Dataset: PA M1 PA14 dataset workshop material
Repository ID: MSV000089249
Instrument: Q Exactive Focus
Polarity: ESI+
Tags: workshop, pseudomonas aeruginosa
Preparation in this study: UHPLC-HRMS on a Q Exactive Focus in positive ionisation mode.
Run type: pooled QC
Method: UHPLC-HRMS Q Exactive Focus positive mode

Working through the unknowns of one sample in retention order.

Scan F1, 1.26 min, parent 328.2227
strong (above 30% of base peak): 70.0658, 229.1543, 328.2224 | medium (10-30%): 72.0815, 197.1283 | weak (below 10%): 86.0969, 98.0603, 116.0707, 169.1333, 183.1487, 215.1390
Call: [M+H]+ of C16H29N3O4; a weak lead is Diprotin B, CC(C)CC(NC(=O)C1CCCN1C(=O)C(N)C(C)C)C(=O)O or something close to it. Confidence 0.52.
Ranked candidates for C16H29N3O4 [M+H]+: Diprotin B, CC(C)CC(NC(=O)C1CCCN1C(=O)C(N)C(C)C)C(=O)O: 30%; CCC(C)C(NC(=O)C1CCCN1C(=O)C(N)C(C)C)C(=O)O: 11%; not listed: 59%
Assigned peaks: 328.2224 precursor; 229.1543 C11H21N2O3+; 197.1283 C10H17N2O2+; 169.1333 C9H17N2O+; 72.0815 C4H10N+; 70.0658 C4H8N+

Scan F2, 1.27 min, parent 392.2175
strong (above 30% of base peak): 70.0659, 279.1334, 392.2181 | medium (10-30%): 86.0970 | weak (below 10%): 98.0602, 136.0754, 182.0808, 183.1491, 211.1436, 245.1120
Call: [M+H]+ of C20H29N3O5; a weak lead is Ile-Pro-Tyr, CCC(C)C(N)C(=O)N1CCCC1C(=O)NC(Cc1ccc(O)cc1)C(=O)O or something close to it. Likely class: Carboxylic acids and derivatives. Confidence 0.53.
Ranked candidates for C20H29N3O5 [M+H]+: Ile-Pro-Tyr, CCC(C)C(N)C(=O)N1CCCC1C(=O)NC(Cc1ccc(O)cc1)C(=O)O: 29%; Leu-Pro-Tyr, CC(C)CC(N)C(=O)N1CCCC1C(=O)NC(Cc1ccc(O)cc1)C(=O)O: 15%; not listed: 56%
Assigned peaks: 392.2181 precursor; 279.1334 C14H19N2O4+; 211.1436 C11H19N2O2+; 183.1491 C10H19N2O+; 86.0970 C5H12N+; 70.0659 C4H8N+

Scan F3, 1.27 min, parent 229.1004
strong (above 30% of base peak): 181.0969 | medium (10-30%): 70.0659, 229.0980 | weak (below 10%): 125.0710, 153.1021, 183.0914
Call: [M+H]+ of C10H16N2O2S; a weak lead is cyclo(methionylpropyl), CSCCC1NC(=O)C2CCCN2C1=O or something close to it. Confidence 0.59.
Ranked candidates for C10H16N2O2S [M+H]+: cyclo(methionylpropyl), CSCCC1NC(=O)C2CCCN2C1=O: 59%; not listed: 41%
Assigned peaks: 181.0969 C9H13N2O2+; 125.0710 C6H9N2O+; 70.0659 C4H8N+

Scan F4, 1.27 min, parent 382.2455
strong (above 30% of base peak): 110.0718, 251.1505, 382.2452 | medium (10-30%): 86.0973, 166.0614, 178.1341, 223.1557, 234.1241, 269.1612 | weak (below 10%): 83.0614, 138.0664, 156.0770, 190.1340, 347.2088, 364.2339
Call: [M+H]+ of C18H31N5O4; a weak lead is CCC(C)C(N)C(=O)NC(Cc1cnc[nH]1)C(=O)NC(CC(C)C)C(=O)O or something close to it. Likely class: Polypeptides. Confidence 0.52.
Ranked candidates for C18H31N5O4 [M+H]+: CC(C)CC(N)C(=O)NC(Cc1cnc[nH]1)C(=O)NC(CC(C)C)C(=O)O: 15%; CCC(C)C(NC(=O)C(Cc1cnc[nH]1)NC(=O)C(N)CC(C)C)C(=O)O: 9%; CCC(C)C(N)C(=O)NC(Cc1cnc[nH]1)C(=O)NC(CC(C)C)C(=O)O: 5%; CCC(C)C(N)C(=O)NC(Cc1cnc[nH]1)C(=O)NC(C(=O)O)C(C)CC: 4%; not listed: 67%
Assigned peaks: 382.2452 precursor; 364.2339 C18H30N5O3+; 269.1612 C12H21N4O3+; 251.1505 C12H19N4O2+; 234.1241 C12H16N3O2+; 223.1557 C11H19N4O+; 178.1341 C10H16N3+; 166.0614 C7H8N3O2+; 156.0770 C6H10N3O2+; 138.0664 C6H8N3O+; 110.0718 C5H8N3+; 86.0973 C5H12N+

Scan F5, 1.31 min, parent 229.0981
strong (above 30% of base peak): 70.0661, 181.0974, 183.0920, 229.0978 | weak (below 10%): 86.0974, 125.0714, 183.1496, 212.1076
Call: The ion is C13H13N2O2+. A better scan would help confirm this. Confidence 0.93.
Assigned peaks: 229.0978 precursor; 183.0920 C12H11N2+; 125.0714 C6H9N2O+; 70.0661 C4H8N+

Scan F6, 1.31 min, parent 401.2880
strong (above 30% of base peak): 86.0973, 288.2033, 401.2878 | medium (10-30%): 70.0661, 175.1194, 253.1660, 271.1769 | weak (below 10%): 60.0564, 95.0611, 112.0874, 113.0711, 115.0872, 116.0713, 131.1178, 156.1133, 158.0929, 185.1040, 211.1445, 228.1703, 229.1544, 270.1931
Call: [M+H]+ of C18H36N6O4; a weak lead is Ile-Arg-Leu, CCC(C)C(N)C(=O)NC(CCCN=C(N)N)C(=O)NC(CC(C)C)C(=O)O or something close to it. Confidence 0.53.
Assigned peaks: 401.2878 precursor; 288.2033 C12H26N5O3+; 271.1769 C12H23N4O3+; 270.1931 C12H24N5O2+; 253.1660 C12H21N4O2+; 229.1544 C11H21N2O3+; 228.1703 C11H22N3O2+; 175.1194 C6H15N4O2+; 158.0929 C6H12N3O2+; 156.1133 C7H14N3O+; 131.1178 C6H15N2O+; 115.0872 C5H11N2O+; 113.0711 C5H9N2O+; 112.0874 C5H10N3+; 86.0973 C5H12N+; 70.0661 C4H8N+

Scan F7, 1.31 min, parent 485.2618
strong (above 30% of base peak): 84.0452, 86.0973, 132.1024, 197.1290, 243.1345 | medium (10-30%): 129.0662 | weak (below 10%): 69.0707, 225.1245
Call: Ion formula probably C22H37N4O8+. Confidence 0.90.
Assigned peaks: 243.1345 C11H19N2O4+; 197.1290 C10H17N2O2+; 132.1024 C6H14NO2+; 129.0662 C5H9N2O2+; 86.0973 C5H12N+; 84.0452 C4H6NO+

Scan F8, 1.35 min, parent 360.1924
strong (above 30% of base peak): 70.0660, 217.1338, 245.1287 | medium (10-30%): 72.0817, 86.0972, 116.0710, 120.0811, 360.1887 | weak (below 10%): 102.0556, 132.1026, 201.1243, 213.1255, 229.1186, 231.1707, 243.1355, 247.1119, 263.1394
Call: Likely Pro-Phe-Pro, O=C(NC(Cc1ccccc1)C(=O)N1CCCC1C(=O)O)C1CCCN1 or a close isomer (C19H25N3O4, [M+H]+). Likely class: Polypeptides. Confidence 0.74.
Ranked candidates for C19H25N3O4 [M+H]+: Pro-Phe-Pro, O=C(NC(Cc1ccccc1)C(=O)N1CCCC1C(=O)O)C1CCCN1: 74%; Phe-Pro-Pro, NC(Cc1ccccc1)C(=O)N1CCCC1C(=O)N1CCCC1C(=O)O: 5%; not listed: 21%
Assigned peaks: 360.1887 precursor; 263.1394 C14H19N2O3+; 245.1287 C14H17N2O2+; 229.1186 C10H17N2O4+; 217.1338 C13H17N2O+; 120.0811 C8H10N+; 116.0710 C5H10NO2+; 86.0972 C5H12N+; 72.0817 C4H10N+; 70.0660 C4H8N+
